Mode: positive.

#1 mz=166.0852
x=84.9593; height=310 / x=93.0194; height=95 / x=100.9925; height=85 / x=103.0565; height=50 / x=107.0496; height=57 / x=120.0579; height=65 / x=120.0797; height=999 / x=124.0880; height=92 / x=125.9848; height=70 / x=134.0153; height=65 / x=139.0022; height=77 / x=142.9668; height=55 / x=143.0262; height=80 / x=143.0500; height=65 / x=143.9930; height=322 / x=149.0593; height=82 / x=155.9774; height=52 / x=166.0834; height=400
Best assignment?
Likely Phenylalanine, NC(Cc1ccccc1)C(=O)O (C9H11NO2, [M+H]+). Retention time: 42 s.
Peak formulas, by exact mass: 107.0496 = C7H7O+; 120.0797 = C8H10N+ phenylalanine immonium; 149.0593 = C9H9O2+
Chance of each structure for C9H11NO2 [M+H]+: Phenylalanine, NC(Cc1ccccc1)C(=O)O: 0.85; none of these: 0.15

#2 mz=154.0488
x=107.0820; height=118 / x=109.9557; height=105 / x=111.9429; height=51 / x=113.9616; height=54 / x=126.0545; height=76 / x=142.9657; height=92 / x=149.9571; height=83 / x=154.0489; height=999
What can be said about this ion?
Best ion formula, uncertain: C7H8NO3+. A better scan would help confirm this. Retention time: 49 s.

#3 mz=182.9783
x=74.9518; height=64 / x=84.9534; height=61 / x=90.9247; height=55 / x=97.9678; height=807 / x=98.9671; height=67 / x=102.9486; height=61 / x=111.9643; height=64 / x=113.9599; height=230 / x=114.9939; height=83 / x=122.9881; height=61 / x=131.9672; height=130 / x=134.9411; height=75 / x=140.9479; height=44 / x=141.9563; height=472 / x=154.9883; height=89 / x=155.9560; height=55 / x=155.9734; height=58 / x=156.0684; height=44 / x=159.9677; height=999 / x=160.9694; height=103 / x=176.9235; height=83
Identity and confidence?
Likely inorganic or metal-containing ion. A better scan would help confirm this. Retention time: 68 s.

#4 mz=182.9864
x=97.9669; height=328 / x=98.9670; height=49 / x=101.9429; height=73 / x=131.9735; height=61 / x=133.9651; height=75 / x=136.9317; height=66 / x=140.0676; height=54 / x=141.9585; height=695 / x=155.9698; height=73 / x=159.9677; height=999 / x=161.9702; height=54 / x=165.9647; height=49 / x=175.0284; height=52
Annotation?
Likely iron adduct ion: FeC5H7N2O2+. Retention time: 78 s.

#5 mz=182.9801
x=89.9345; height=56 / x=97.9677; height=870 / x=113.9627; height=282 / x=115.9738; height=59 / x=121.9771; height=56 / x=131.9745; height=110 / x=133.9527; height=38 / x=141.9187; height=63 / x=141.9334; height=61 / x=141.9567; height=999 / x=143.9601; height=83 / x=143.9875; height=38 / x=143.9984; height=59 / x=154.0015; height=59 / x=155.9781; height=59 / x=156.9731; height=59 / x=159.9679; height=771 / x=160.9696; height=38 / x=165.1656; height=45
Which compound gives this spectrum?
Likely inorganic or metal-containing ion. Retention time: 86 s.

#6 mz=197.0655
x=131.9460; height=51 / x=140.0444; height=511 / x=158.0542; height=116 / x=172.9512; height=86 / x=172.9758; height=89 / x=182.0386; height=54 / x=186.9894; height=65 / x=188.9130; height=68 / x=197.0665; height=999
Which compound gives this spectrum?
Tentatively 1,7-dimethyluric acid, Cn1c(=O)[nH]c2[nH]c(=O)n(C)c2c1=O or a related isomer (C7H8N4O3, [M+H]+). A better scan would help confirm this. Retention time: 96 s.
Peak formulas, by exact mass: 140.0444 = C5H6N3O2+; 197.0665 = C7H9N4O3+ (precursor)
Chance of each structure for C7H8N4O3 [M+H]+: 1,7-dimethyluric acid, Cn1c(=O)[nH]c2[nH]c(=O)n(C)c2c1=O: 0.35; 1,9-dimethyluric acid, Cn1c(=O)[nH]c2c([nH]c(=O)n2C)c1=O: 0.13; none of these: 0.52

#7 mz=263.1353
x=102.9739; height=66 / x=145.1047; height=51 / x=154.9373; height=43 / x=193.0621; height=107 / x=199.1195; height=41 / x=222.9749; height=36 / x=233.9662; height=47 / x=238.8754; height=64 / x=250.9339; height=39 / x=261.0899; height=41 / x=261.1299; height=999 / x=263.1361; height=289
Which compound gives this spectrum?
Best ion formula, uncertain: C12H20N2NaO3+. Another ion of the same compound would help confirm this. Retention time: 112 s.

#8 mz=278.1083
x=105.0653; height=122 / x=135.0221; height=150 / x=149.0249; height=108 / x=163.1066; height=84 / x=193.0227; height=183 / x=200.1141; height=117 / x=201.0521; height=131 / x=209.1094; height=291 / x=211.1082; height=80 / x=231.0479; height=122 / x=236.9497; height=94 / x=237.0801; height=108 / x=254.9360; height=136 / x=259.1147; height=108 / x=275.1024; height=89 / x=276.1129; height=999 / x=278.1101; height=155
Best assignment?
Fragments with one fitting formula: 163.1066 C6H15N2O3+, 105.0653 C3H9N2O2+. Retention time: 114 s.

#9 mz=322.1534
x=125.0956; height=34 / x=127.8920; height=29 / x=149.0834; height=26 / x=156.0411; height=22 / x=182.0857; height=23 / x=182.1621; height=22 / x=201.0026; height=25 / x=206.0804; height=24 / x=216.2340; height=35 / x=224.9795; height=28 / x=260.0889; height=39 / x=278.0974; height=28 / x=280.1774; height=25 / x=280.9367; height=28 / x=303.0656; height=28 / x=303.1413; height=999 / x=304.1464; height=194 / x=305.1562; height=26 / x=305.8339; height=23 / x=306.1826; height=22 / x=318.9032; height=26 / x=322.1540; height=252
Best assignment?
Best ion formula, uncertain: C19H20N3O2+. A better scan would help confirm this. Retention time: 124 s.

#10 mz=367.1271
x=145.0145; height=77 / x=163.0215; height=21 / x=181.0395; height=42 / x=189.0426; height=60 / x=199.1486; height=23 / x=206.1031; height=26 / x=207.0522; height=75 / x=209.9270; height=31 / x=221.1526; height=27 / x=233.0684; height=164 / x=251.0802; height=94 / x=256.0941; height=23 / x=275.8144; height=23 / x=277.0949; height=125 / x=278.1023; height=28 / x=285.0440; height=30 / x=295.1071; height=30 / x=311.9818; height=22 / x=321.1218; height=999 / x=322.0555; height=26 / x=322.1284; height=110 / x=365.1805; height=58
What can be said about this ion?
C20H19N2O5+; most likely C20H18N2O5 as [M+H]+. No structure assigned. A better scan would help confirm this. Retention time: 131 s.
Peak formulas, by exact mass: 233.0684 = C12H11NO4+•; 251.0802 = C15H11N2O2+; 277.0949 = C17H13N2O2+; 321.1218 = C19H17N2O3+

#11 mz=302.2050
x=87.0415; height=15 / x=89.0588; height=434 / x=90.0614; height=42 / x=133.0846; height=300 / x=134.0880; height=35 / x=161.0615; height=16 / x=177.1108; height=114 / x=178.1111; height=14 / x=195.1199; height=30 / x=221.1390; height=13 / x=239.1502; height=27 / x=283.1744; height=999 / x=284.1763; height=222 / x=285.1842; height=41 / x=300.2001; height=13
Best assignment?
Likely magnesium adduct ion: MgC16H31O2Na+. Retention time: 131 s.

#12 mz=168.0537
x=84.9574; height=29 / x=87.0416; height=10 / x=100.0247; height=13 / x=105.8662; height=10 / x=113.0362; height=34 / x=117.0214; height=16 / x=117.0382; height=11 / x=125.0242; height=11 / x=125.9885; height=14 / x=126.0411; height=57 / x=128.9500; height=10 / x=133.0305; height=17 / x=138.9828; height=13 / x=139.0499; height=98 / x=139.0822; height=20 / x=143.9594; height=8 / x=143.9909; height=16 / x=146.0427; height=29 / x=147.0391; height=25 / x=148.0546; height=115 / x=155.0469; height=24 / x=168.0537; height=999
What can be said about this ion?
Fragments with one fitting formula: 139.0499 C6H7N2O2+. Retention time: 133 s.

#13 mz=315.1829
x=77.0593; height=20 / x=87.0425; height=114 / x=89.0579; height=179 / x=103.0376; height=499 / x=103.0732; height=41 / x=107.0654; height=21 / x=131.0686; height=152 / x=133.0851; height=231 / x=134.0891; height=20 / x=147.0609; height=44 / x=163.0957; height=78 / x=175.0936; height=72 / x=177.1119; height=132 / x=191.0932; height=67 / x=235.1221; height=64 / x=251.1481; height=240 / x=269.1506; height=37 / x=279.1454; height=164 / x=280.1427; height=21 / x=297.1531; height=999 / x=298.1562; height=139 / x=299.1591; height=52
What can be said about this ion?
Likely magnesium adduct ion: MgC15H31O3S+. Retention time: 133 s.

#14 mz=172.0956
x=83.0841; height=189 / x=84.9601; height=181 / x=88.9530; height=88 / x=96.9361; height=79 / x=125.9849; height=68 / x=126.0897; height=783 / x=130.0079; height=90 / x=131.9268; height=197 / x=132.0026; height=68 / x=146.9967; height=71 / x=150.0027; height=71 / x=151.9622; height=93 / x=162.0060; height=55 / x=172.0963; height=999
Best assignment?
Ion formula C8H14NO3+; adduct and structure open. A better scan would help confirm this. Retention time: 137 s.

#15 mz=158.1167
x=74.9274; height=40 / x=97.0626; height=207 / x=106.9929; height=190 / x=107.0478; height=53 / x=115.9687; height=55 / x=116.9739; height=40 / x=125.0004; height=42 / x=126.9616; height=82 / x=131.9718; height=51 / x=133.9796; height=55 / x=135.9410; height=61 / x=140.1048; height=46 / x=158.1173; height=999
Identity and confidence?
Best ion formula, uncertain: C8H16NO2+. A better scan would help confirm this. Retention time: 140 s.

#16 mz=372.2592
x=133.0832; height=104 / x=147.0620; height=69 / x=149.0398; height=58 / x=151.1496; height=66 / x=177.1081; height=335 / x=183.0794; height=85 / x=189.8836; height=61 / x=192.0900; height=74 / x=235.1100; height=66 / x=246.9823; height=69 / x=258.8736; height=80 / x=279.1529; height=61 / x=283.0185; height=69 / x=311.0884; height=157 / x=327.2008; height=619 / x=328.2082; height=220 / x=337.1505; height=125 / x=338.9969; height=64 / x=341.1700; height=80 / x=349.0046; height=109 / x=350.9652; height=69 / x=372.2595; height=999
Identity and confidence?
Mass differences fit C2H7N to 327.2008. Retention time: 142 s.

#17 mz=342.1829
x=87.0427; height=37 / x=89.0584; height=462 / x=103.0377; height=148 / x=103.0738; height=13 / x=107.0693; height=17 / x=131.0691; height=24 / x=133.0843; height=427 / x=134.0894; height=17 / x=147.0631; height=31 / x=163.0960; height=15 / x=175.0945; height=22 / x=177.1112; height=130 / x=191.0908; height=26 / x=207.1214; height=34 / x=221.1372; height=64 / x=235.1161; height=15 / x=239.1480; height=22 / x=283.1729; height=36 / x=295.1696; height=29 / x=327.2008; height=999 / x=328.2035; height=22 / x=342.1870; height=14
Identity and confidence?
Likely magnesium adduct ion: MgC18H28N3S+. Retention time: 143 s.

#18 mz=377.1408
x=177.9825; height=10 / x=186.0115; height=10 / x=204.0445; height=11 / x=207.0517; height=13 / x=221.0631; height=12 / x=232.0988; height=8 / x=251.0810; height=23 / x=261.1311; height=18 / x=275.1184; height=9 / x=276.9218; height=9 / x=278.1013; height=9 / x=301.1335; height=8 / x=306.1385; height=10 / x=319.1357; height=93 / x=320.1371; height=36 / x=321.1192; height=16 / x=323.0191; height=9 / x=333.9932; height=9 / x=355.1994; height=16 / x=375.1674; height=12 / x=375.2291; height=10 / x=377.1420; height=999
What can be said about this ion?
Best ion formula, uncertain: C14H26NaO10+. A better scan would help confirm this. Retention time: 145 s.

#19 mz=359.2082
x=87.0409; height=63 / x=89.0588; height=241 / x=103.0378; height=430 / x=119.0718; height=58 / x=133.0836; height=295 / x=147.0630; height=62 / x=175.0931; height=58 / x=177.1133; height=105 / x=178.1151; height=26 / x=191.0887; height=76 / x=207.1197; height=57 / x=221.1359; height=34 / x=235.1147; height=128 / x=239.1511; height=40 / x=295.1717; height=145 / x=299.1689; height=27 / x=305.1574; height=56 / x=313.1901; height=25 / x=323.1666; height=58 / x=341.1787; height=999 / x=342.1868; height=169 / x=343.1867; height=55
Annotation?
Likely magnesium adduct ion: MgC17H35O4S+. Retention time: 145 s.

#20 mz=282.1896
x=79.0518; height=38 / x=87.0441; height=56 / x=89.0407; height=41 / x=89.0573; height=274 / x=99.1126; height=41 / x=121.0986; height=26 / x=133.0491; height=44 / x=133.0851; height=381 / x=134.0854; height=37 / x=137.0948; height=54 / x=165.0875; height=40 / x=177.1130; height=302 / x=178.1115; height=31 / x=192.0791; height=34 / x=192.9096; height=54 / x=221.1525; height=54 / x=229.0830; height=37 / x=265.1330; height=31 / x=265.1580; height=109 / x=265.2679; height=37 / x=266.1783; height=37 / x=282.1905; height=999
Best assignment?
Best ion formula, uncertain: C12H28NO6+. A better scan would help confirm this. Retention time: 146 s.

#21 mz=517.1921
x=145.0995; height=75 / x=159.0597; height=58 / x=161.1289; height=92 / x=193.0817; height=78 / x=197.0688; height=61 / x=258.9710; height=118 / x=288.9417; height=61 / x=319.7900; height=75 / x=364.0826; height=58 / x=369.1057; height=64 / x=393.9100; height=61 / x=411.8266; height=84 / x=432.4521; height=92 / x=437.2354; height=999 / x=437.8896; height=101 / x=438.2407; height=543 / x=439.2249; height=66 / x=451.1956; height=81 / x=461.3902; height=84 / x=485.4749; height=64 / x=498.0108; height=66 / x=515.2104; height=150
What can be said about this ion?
Best ion formula, uncertain: C18H38NaO13S+. Another ion of the same compound would help confirm this. Retention time: 148 s.
Peak formulas, by exact mass: 437.2354 = C18H38NaO10+

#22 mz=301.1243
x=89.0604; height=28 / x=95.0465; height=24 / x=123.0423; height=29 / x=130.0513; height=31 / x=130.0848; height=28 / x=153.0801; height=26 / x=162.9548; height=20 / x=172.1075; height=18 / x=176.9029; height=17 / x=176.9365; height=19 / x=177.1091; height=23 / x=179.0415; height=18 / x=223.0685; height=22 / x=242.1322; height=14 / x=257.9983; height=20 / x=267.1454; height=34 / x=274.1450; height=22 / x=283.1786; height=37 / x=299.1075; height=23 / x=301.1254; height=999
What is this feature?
Best ion formula, uncertain: C12H22NaO7+. Another ion of the same compound would help confirm this. Retention time: 148 s.

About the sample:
Sample origin: Homo sapiens
Instrument: maXis
Study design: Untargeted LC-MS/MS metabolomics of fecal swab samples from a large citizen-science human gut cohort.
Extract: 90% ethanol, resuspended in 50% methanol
Clinical group: unhealthy (not otherwise specified)
Material: feces
Title: AmericanGut3K dataset
Keywords: Fecal
